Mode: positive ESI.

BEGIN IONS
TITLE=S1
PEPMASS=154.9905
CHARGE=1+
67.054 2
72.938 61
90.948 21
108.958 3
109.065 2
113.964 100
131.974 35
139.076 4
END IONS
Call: Likely inorganic or metal-containing ion. Eluted at 2.2 min.

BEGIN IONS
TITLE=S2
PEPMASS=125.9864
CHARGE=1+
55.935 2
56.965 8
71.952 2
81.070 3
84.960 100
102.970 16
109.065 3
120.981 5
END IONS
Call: Reads as calcium adduct ion (CaC3H4NO2+). Eluted at 2.2 min.

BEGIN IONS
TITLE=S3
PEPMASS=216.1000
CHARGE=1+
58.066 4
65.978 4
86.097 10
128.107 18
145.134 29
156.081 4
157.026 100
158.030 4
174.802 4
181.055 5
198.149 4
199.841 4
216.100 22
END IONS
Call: Ion formula probably C11H15NNaO2+. A better scan would help confirm this. Eluted at 2.3 min.
Peak formulas, by exact mass: 86.097 = C5H12N+ loss of C6H3NaO2; 128.107 = C7H14NO+ loss of C4HNaO; 156.081 = C11H10N+ loss of H5NaO2; 157.026 = C8H6NaO2+ loss of C3H9N; 216.100 = precursor

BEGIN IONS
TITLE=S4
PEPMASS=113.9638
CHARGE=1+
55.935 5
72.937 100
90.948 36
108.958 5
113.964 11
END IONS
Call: Likely inorganic or metal-containing ion. Eluted at 2.3 min.

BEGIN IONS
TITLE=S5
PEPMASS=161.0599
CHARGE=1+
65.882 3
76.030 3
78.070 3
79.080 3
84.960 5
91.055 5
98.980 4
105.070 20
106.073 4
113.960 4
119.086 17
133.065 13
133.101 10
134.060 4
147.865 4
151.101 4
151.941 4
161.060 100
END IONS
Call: The ion is C10H9O2+. A better scan would help confirm this. Eluted at 2.3 min.

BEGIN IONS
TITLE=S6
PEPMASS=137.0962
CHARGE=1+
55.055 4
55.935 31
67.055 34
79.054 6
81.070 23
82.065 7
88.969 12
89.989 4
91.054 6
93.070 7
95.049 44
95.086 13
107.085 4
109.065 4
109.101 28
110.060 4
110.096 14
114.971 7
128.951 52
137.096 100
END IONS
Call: The ion is C9H13O+. Eluted at 2.5 min.
Peak formulas, by exact mass: 55.055 = C4H7+ loss of C5H6O; 67.055 = C5H7+ loss of C4H6O; 79.054 = C6H7+ loss of C3H6O; 81.070 = C6H9+ loss of C3H4O; 91.054 = C7H7+ loss of C2H6O; 93.070 = C7H9+ loss of C2H4O; 95.049 = C6H7O+ loss of C3H6; 95.086 = C7H11+ loss of C2H2O; 107.085 = C8H11+ loss of CH2O; 109.065 = C7H9O+ loss of C2H4; 109.101 = C8H13+ loss of CO; 137.096 = precursor

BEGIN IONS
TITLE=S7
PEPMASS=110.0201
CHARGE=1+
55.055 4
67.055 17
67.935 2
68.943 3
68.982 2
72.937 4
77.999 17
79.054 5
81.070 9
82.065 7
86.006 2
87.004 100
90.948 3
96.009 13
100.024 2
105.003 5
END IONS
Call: Reads as magnesium adduct ion (MgC2H4N3O+). A better scan would help confirm this. Eluted at 2.5 min.

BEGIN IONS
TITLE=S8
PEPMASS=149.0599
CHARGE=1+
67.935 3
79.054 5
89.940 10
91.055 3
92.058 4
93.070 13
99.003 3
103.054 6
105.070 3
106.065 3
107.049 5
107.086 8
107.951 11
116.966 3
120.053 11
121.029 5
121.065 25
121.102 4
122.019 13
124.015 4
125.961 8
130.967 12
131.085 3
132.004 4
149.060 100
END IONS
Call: The ion is C9H9O2+. Eluted at 2.5 min.

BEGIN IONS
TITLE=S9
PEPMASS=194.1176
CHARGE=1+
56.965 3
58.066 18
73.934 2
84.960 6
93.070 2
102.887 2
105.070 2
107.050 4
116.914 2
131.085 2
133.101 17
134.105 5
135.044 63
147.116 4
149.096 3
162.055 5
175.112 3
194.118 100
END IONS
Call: [M]+ of C11H16NO2; best candidate, uncertain: (4-carboxyphenyl)methyl-trimethylazanium, C[N+](C)(C)Cc1ccc(C(=O)O)cc1. Eluted at 2.6 min.
Candidates for C11H16NO2 [M]+, with the chance of each: 54% (4-carboxyphenyl)methyl-trimethylazanium, C[N+](C)(C)Cc1ccc(C(=O)O)cc1; 6% (3-carboxyphenyl)methyl-trimethylazanium, C[N+](C)(C)Cc1cccc(C(=O)O)c1; 40% none of these
Peak formulas, by exact mass: 58.066 = C3H8N+ loss of C8H8O2; 107.050 = C7H7O+ loss of C4H9NO; 133.101 = C10H13+ loss of CH3NO2; 135.044 = C8H7O2+ loss of C3H9N; 194.118 = precursor

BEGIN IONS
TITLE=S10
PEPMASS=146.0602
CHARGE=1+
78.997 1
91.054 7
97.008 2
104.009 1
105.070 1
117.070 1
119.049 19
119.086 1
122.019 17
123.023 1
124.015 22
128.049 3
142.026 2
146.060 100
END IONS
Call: The ion is C9H8NO+. Eluted at 2.6 min.

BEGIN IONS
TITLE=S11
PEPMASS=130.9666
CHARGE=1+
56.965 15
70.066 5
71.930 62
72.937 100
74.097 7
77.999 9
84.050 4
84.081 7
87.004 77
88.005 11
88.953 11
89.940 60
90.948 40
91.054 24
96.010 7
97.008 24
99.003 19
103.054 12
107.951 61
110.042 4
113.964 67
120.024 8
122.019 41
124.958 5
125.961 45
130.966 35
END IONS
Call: Reads as iron adduct ion (FeC2H5NO2+). Eluted at 2.6 min.

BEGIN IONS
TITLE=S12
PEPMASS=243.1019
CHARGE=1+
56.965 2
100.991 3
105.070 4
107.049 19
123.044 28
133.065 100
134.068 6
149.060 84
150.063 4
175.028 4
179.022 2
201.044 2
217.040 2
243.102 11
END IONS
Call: Likely Equol, Oc1ccc(C2COc3cc(O)ccc3C2)cc1 (C15H14O3, [M+H]+). Class: Isoflavonoids. Eluted at 2.6 min.
Candidates for C15H14O3 [M+H]+, with the chance of each: 80% Equol, Oc1ccc(C2COc3cc(O)ccc3C2)cc1; 4% 7,4'-Dihydroxyflavan, Oc1ccc(C2CCc3ccc(O)cc3O2)cc1; 16% none of these
Peak formulas, by exact mass: 107.049 = C7H7O+ hydroxybenzyl; 123.044 = C7H7O2+ loss of C8H8O; 133.065 = C9H9O+ loss of C6H6O2; 149.060 = C9H9O2+ from *C1COc2cc(O)ccc2C1; 243.102 = precursor

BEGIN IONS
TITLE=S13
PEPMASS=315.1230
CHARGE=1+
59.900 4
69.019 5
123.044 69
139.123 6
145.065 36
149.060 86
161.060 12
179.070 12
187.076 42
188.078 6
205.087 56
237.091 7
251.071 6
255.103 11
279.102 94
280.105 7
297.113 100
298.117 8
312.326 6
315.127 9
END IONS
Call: [M+H]+ of C18H18O5; a weak lead is 5-Hydroxyenterolactone, O=C1OCC(Cc2cccc(O)c2)C1Cc1cc(O)cc(O)c1 or something close to it. Eluted at 2.6 min.
Candidates for C18H18O5 [M+H]+, with the chance of each: 14% 4-Hydroxyenterolactone, O=C1OCC(Cc2cccc(O)c2)C1Cc1ccc(O)c(O)c1; 11% 4'-Hydroxyenterolactone, O=C1OCC(Cc2ccc(O)c(O)c2)C1Cc1cccc(O)c1; 5% 5-Hydroxyenterolactone, O=C1OCC(Cc2cccc(O)c2)C1Cc1cc(O)cc(O)c1; 5% 2'-Hydroxyenterolactone, O=C1OCC(Cc2cccc(O)c2O)C1Cc1cccc(O)c1; 4% 2-Hydroxyenterolactone, O=C1OCC(Cc2cccc(O)c2)C1Cc1cccc(O)c1O; 61% none of these
Peak formulas, by exact mass: 123.044 = C7H7O2+ loss of C11H12O3; 145.065 = C10H9O+ loss of C8H10O4; 149.060 = C9H9O2+ loss of C9H10O3; 161.060 = C10H9O2+ loss of C8H10O3; 179.070 = C10H11O3+ loss of C8H8O2; 187.076 = C12H11O2+ loss of C6H8O3; 205.087 = C12H13O3+ loss of C6H6O2; 237.091 = C16H13O2+ loss of C2H6O3; 251.071 = C16H11O3+ loss of C2H8O2; 255.103 = C16H15O3+ loss of C2H4O2; 279.102 = C18H15O3+ loss of 2 H2O; 297.113 = C18H17O4+ loss of H2O; 315.127 = precursor

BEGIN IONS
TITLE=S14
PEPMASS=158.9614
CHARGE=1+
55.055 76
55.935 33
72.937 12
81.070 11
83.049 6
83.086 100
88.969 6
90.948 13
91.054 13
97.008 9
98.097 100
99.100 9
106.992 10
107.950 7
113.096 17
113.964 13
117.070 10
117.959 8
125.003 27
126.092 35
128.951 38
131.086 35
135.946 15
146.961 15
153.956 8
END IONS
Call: Likely inorganic or metal-containing ion. A better scan would help confirm this. Eluted at 2.6 min.

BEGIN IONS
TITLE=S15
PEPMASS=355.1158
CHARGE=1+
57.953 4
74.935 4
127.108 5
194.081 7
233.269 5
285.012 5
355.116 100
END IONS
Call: The ion is C18H20NaO6+. Another ion of the same compound would help confirm this. Eluted at 2.6 min.

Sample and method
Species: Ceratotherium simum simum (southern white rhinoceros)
Mass spectrometer: Q Exactive
Sample metadata: health: healthy; sex: female; material: feces; extract: methanol-water (1:1); method: C18 reverse phase, positive ESI, Q Exactive
Dataset: SD Zoo - Rhino fecal samples 2019
Keywords: Rhino, fecal
Repository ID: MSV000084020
